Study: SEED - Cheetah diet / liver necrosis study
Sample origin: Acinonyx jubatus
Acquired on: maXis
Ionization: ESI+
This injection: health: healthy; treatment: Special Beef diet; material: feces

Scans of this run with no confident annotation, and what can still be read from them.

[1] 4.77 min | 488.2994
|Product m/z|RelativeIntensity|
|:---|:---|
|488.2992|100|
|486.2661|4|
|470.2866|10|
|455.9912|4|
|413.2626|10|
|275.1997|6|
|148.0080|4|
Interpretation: Ion formula C26H43NNaO6+; adduct and structure open. This scan alone may not settle the call.

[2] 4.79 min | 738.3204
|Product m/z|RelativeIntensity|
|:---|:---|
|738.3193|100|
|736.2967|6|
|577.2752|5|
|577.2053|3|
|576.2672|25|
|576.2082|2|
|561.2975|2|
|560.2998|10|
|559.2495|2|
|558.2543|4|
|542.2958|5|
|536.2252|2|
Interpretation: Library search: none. Candidate ion formulas, none certain: C42H48N3O7S+ (score 0.10, explains 90%). Mass differences fit C6H10O5 to 576.2672.

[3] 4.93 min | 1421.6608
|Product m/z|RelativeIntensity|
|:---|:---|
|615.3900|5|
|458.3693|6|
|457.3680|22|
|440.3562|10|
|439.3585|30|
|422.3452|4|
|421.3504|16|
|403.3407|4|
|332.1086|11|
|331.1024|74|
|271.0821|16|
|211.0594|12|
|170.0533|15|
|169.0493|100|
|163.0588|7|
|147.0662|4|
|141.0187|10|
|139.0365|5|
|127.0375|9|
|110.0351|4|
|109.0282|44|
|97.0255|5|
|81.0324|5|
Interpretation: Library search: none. No confident formula. Fragments with one fitting formula: 169.0493 C8H9O4+, 109.0282 C6H5O2+.

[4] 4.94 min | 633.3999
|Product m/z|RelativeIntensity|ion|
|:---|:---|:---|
|441.3628|3||
|440.3589|14||
|439.3577|47|C30H47O2+|
|411.3604|3||
|394.3582|3||
|393.3518|7|C29H45+|
|250.1890|6||
|249.1840|36|C16H25O2+|
|247.1691|7|C16H23O2+|
|245.2259|3||
|235.1702|8||
|231.2103|4||
|231.1728|4||
|221.1898|8|C15H25O+|
|217.1972|8||
|207.1723|3||
|206.1984|3||
|205.1945|15|C15H25+|
|204.1827|12||
|203.1795|79|C15H23+|
|201.1629|7|C15H21+|
|192.1823|13||
|191.1792|100|C14H23+|
|189.1644|20|C14H21+|
|187.1470|3||
|175.1488|2||
|167.1067|3||
|163.1466|6||
|161.1323|4||
|149.1322|6|C11H17+|
|147.1166|4||
|135.1161|8|C10H15+|
|133.1011|4|C10H13+|
|123.1172|3||
|121.1016|5|C9H13+|
|109.1008|5|C8H13+|
Interpretation: Likely Calenduloside E, CC1(C)CCC2(C(=O)O)CCC3(C)C(=CCC4C5(C)CCC(OC6OC(C(=O)O)C(O)C(O)C6O)C(C)(C)C5CCC43C)C2C1 or a close isomer (C36H56O9, [M+H]+). Likely class: Prenol lipids. Estimated probability 0.79.
Chance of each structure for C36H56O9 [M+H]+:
  Calenduloside E, CC1(C)CCC2(C(=O)O)CCC3(C)C(=CCC4C5(C)CCC(OC6OC(C(=O)O)C(O)C(O)C6O)C(C)(C)C5CCC43C)C2C1: 0.79
  CC1CCC2(C(=O)O)CCC3(C)C(=CCC4C5(C)CCC(OC(=O)C(O)C(O)C(O)C(O)C=O)C(C)(C)C5CCC43C)C2C1C: 0.04
  something else: 0.17

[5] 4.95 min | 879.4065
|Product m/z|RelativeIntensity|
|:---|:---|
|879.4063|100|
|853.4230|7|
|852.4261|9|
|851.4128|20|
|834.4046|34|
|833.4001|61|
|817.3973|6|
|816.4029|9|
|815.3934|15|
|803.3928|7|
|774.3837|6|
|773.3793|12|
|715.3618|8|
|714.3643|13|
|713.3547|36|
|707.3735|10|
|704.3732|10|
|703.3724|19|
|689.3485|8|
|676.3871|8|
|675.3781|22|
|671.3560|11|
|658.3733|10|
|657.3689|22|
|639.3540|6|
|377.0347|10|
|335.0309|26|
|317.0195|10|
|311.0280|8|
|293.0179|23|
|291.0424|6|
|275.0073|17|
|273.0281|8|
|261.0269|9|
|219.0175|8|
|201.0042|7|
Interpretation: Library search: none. No confident formula. Mass differences fit CH2O2 to 833.4001, C6H8O6 to 703.3724.

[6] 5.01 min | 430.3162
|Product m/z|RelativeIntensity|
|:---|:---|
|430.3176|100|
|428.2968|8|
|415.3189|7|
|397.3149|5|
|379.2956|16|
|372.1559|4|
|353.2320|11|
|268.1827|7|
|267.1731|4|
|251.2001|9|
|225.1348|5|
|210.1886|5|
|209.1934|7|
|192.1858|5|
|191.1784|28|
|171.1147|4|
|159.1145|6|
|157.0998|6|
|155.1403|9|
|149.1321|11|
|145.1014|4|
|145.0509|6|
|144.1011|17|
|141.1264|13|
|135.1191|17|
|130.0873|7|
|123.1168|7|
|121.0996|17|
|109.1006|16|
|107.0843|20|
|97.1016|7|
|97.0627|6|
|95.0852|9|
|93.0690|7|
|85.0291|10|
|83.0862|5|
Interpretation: Ion formula C23H44NO6+; adduct and structure open.

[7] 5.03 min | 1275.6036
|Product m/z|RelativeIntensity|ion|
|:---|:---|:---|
|615.3871|4||
|458.3702|3||
|457.3672|13|C30H49O3+|
|440.3610|6||
|439.3573|20|C30H47O2+|
|422.3477|4||
|421.3455|14|C30H45O+|
|332.1045|9||
|331.2610|2||
|331.1018|69|C14H19O9+|
|271.0815|18|C12H15O7+|
|215.1818|2||
|211.0600|12|C10H11O5+|
|170.0531|10||
|169.0492|100|C8H9O4+|
|163.0607|5|C6H11O5+|
|159.0294|3||
|145.0496|3||
|141.0179|7|C6H5O4+|
|139.0371|5||
|127.0390|8|C6H7O3+|
|110.0316|3||
|109.0283|35|C6H5O2+|
Interpretation: Likely Soyasaponin Af, CC(=O)OCC1OC(OC2C(O)COC(OC3C(O)C(C)(C)CC4C5=CCC6C7(C)CCC(OC8OC(C(=O)O)C(O)C(O)C8OC8OC(CO)C(O)C(O)C8O)C(C)(CO)C7CCC6(C)C5(C)CCC43C)C2O)C(OC(C)=O)C(OC(C)=O)C1OC(C)=O or a close isomer (C61H94O28, [M+H]+). Likely class: Organooxygen compounds. Estimated probability 0.78.
Chance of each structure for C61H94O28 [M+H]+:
  Soyasaponin Af, CC(=O)OCC1OC(OC2C(O)COC(OC3C(O)C(C)(C)CC4C5=CCC6C7(C)CCC(OC8OC(C(=O)O)C(O)C(O)C8OC8OC(CO)C(O)C(O)C8O)C(C)(CO)C7CCC6(C)C5(C)CCC43C)C2O)C(OC(C)=O)C(OC(C)=O)C1OC(C)=O: 0.78
  something else: 0.22

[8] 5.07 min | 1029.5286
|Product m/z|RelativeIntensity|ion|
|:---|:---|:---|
|1011.4501|6||
|993.4318|6||
|599.3949|7|C36H55O7+|
|596.2843|12||
|594.2902|8||
|581.3823|5|C36H53O6+|
|527.3708|5||
|509.3607|6|C33H49O4+|
|504.3133|10||
|424.3583|32||
|423.3623|100|C30H47O+|
|406.3570|6||
|405.3562|21|C23H49O5+|
|365.3151|5||
|219.1770|8||
|217.1955|11|C16H25+|
|203.1776|8||
|201.1655|6||
|178.1716|5||
|147.0622|8||
|145.0523|6||
|141.0185|11|C6H5O4+|
Interpretation: Likely Pisumsaponin I, CC1OC(OC2C(OC3C(OC4CCC5(C)C(CCC6(C)C5CC=C5C7CC(C)(C)CC(OC(=O)CC(=O)O)C7(C)CCC56C)C4(C)CO)OC(C(=O)O)C(O)C3O)OC(CO)C(O)C2O)C(O)C(O)C1O or a close isomer (C51H80O21, [M+H]+). Likely class: Prenol lipids. Estimated probability 0.88.
Chance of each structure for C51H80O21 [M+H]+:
  3-(4'O-Malonyl)Rha(1-2)Gal(1-2)GluA-Soyasaponenol B( NMR), CC1OC(OC2C(OC3C(OC4CCC5(C)C(CCC6(C)C5CC=C5C7CC(C)(C)CC(O)C7(C)CCC56C)C4(C)CO)OC(C(=O)O)C(O)C3O)OC(CO)C(O)C2O)C(O)C(O)C1OC(=O)CC(=O)O: 0.30
  Pisumsaponin I, CC1OC(OC2C(OC3C(OC4CCC5(C)C(CCC6(C)C5CC=C5C7CC(C)(C)CC(OC(=O)CC(=O)O)C7(C)CCC56C)C4(C)CO)OC(C(=O)O)C(O)C3O)OC(CO)C(O)C2O)C(O)C(O)C1O: 0.15
  something else: 0.55

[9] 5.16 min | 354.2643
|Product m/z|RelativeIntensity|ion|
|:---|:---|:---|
|354.2622|96|C20H36NO4+ (precursor)|
|261.1833|40||
|259.1686|31|C17H23O2+|
|255.2124|23||
|254.2017|35|C19H26+•|
|247.1686|23||
|245.1528|32||
|229.1606|23||
|227.1771|29||
|227.1425|28||
|213.1641|57||
|211.1489|44||
|209.1332|22||
|199.1475|31||
|187.1478|25|C14H19+|
|185.1327|52|C14H17+|
|183.1156|36||
|173.1314|22|C13H17+|
|161.1326|42|C12H17+|
|159.1174|45|C12H15+|
|151.1478|41|C11H19+|
|149.1314|24|C11H17+|
|147.1167|48|C11H15+|
|145.1021|64||
|144.1010|47|C7H14NO2+|
|135.1155|24||
|133.1008|58|C10H13+|
|121.1006|24|C9H13+|
|119.0841|34||
|109.1008|44|C8H13+|
|107.0852|24|C8H11+|
|105.0686|35||
|95.0852|100|C7H11+|
|93.0704|22|C7H9+|
|85.0287|73|C4H5O2+|
|81.0703|34|C6H9+|
Interpretation: Best ion formula, uncertain: C20H36NO4+. Estimated probability 0.80.

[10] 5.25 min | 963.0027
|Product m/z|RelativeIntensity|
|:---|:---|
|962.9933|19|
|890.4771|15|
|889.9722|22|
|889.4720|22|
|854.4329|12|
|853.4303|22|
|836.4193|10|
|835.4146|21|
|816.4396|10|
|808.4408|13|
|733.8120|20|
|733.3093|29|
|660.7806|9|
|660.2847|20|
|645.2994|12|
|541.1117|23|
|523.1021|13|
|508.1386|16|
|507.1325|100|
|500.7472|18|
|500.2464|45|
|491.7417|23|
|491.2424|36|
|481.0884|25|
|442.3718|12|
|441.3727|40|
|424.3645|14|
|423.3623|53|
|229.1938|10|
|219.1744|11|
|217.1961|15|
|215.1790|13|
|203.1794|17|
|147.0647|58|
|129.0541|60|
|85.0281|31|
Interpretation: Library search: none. No confident formula. Fragments with one fitting formula: 129.0541 C6H9O3+, 85.0281 C4H5O2+.

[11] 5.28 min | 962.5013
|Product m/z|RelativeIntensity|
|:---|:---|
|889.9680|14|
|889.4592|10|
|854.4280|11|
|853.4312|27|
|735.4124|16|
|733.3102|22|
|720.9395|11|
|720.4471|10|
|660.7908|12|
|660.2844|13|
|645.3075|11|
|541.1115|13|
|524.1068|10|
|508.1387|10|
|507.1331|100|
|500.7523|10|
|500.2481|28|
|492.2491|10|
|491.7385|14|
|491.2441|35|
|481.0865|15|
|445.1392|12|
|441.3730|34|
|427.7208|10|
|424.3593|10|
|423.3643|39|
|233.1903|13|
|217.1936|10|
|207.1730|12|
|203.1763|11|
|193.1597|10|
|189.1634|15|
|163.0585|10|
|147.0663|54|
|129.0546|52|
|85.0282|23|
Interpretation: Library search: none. No confident formula. Fragments with one fitting formula: 147.0663 C7H7N4+, 129.0546 C6H9O3+, 85.0282 C4H5O2+.

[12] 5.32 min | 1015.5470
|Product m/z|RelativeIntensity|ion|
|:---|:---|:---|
|600.4000|4||
|599.3953|10|C36H55O7+|
|582.3868|3||
|581.3828|8|C36H53O6+|
|512.3803|2||
|511.3792|6|C33H51O4+|
|493.3690|3||
|441.3763|4||
|425.3702|7||
|424.3655|36||
|423.3626|100|C30H47O+|
|406.3581|6||
|405.3511|20|C30H45+|
|365.3214|5||
|305.0852|3||
|279.1063|2||
|257.2255|2||
|225.0758|3||
|217.1929|6||
|215.1796|2||
|205.1945|2||
|205.1588|3||
|203.1793|7|C15H23+|
|201.1633|4||
|189.1638|4|C14H21+|
|187.1492|2||
|177.1637|5|C13H21+|
|177.0397|3||
|175.1463|3||
|159.0288|3||
|147.0652|5|C6H11O4+|
|141.0183|8|C6H5O4+|
|133.0498|2||
|129.0545|4|C6H9O3+|
|115.0388|3||
|85.0277|2||
Interpretation: C51H83O20+; most likely C51H82O20 as [M+H]+. No structure assigned. Estimated probability 0.89.

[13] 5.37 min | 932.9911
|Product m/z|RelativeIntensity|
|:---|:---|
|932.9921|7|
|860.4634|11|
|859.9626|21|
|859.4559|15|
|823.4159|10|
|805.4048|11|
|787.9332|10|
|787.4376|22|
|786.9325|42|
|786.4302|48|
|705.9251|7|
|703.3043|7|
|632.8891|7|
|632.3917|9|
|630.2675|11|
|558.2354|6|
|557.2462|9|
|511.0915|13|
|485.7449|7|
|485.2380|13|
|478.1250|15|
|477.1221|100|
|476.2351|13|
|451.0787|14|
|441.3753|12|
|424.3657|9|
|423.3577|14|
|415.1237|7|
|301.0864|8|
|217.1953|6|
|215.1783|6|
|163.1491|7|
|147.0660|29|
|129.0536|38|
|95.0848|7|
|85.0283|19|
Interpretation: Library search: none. No confident formula. Mass differences fit C6H10O4 to 786.9325. Fragments with one fitting formula: 147.0660 C7H7N4+, 85.0283 C4H5O2+.

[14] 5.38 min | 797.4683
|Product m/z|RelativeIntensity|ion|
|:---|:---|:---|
|600.3961|6||
|599.3925|13|C36H55O7+|
|442.3764|26||
|441.3726|82|C30H49O2+|
|425.3693|7||
|424.3657|31||
|423.3624|100|C30H47O+|
|406.3530|5||
|405.3522|18|C30H45+|
|383.3309|6|C27H43O+|
|365.3184|5||
|247.2052|10|C17H27O+|
|233.1897|13|C16H25O+|
|229.1960|6||
|221.1896|17|C15H25O+|
|219.1740|10|C15H23O+|
|217.1947|18|C16H25+|
|215.1798|11|C16H23+|
|207.1740|7|C14H23O+|
|205.1581|5|C14H21O+|
|203.1792|30|C15H23+|
|201.1636|7|C15H21+|
|195.1732|6|C13H23O+|
|191.1794|9|C14H23+|
|189.1646|12||
|177.1631|10|C13H21+|
|177.0390|8|C6H9O6+|
|175.1481|6|C13H19+|
|163.1481|9|C12H19+|
|163.0593|21|C6H11O5+|
|159.0286|17|C6H7O5+|
|149.1324|8|C11H17+|
|145.0495|8|C6H9O4+|
|141.0177|45|C6H5O4+|
|135.1151|7||
|109.1008|6|C8H13+|
Interpretation: [M+H]+ of C42H68O14; a weak lead is Soyasaponin III, CC1(C)CC(O)C2(C)CCC3(C)C(=CCC4C5(C)CCC(OC6OC(C(=O)O)C(O)C(O)C6OC6OC(CO)C(O)C(O)C6O)C(C)(CO)C5CCC43C)C2C1 or something close to it. Likely class: Prenol lipids. Estimated probability 0.69.
Chance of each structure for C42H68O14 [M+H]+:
  Soyasaponin III, CC1(C)CC(O)C2(C)CCC3(C)C(=CCC4C5(C)CCC(OC6OC(C(=O)O)C(O)C(O)C6OC6OC(CO)C(O)C(O)C6O)C(C)(CO)C5CCC43C)C2C1: 0.69
  CC1(C)CC2C3=CCC4C5(C)CCC(OC6OC(C(=O)O)C(O)C(O)C6OC6OC(CO)C(O)C(O)C6O)C(C)(CO)C5CCC4(C)C3(C)CCC2(C)CC1O: 0.07
  something else: 0.24

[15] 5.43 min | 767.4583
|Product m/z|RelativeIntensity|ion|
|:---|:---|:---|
|599.3951|21|C36H55O7+|
|443.3869|8|C30H51O2+|
|442.3757|27||
|441.3719|97|C30H49O2+|
|425.3675|7||
|424.3648|37||
|423.3630|100|C30H47O+|
|406.3557|10||
|405.3522|15|C30H45+|
|383.3305|7|C27H43O+|
|315.2680|6|C22H35O+|
|247.2050|17|C17H27O+|
|234.1932|6||
|233.1892|12|C16H25O+|
|229.1962|9||
|221.1901|14|C15H25O+|
|219.1743|11|C15H23O+|
|217.1946|24|C16H25+|
|215.1795|17|C16H23+|
|207.1736|13|C14H23O+|
|205.1596|6||
|203.1792|26|C15H23+|
|201.1625|12||
|195.1747|9|C13H23O+|
|191.1775|9||
|189.1636|15|C14H21+|
|177.1620|14||
|175.1487|7|C13H19+|
|163.1477|10|C12H19+|
|161.1312|7||
|159.0292|11|C6H7O5+|
|149.1327|10|C11H17+|
|141.0181|54|C6H5O4+|
|135.1164|8|C10H15+|
|133.1024|7||
|109.1005|8|C8H13+|
Interpretation: Likely Soyasaponin IV, CC1(C)CC(O)C2(C)CCC3(C)C(=CCC4C5(C)CCC(OC6OC(C(=O)O)C(O)C(O)C6OC6OCC(O)C(O)C6O)C(C)(CO)C5CCC43C)C2C1 or a close isomer (C41H66O13, [M+H]+). Estimated probability 0.85.
Chance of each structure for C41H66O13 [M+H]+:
  Soyasaponin IV, CC1(C)CC(O)C2(C)CCC3(C)C(=CCC4C5(C)CCC(OC6OC(C(=O)O)C(O)C(O)C6OC6OCC(O)C(O)C6O)C(C)(CO)C5CCC43C)C2C1: 0.31
  CC1(C)CC(O)C2(C)CCC3(C)C(=CCC4C5(C)CCC(OC6OC(C(=O)O)C(O)C(O)C6OC6OC(CO)C(O)C6O)C(C)(CO)C5CCC43C)C2C1: 0.05
  something else: 0.64

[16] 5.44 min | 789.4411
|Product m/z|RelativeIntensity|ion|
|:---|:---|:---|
|789.4376|100|C41H66NaO13+ (precursor)|
|787.4404|2||
|752.2458|2||
|726.9780|2||
|632.8918|2||
|558.2433|2||
|481.3783|3||
|331.0629|38|C11H16NaO10+|
|313.0513|3||
Interpretation: Likely Soyasaponin IV, CC1(C)CC(O)C2(C)CCC3(C)C(=CCC4C5(C)CCC(OC6OC(C(=O)O)C(O)C(O)C6OC6OCC(O)C(O)C6O)C(C)(CO)C5CCC43C)C2C1 or a close isomer (C41H66O13, [M+Na]+). Estimated probability 0.76.
Chance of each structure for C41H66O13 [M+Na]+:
  Soyasaponin IV, CC1(C)CC(O)C2(C)CCC3(C)C(=CCC4C5(C)CCC(OC6OC(C(=O)O)C(O)C(O)C6OC6OCC(O)C(O)C6O)C(C)(CO)C5CCC43C)C2C1: 0.22
  something else: 0.78
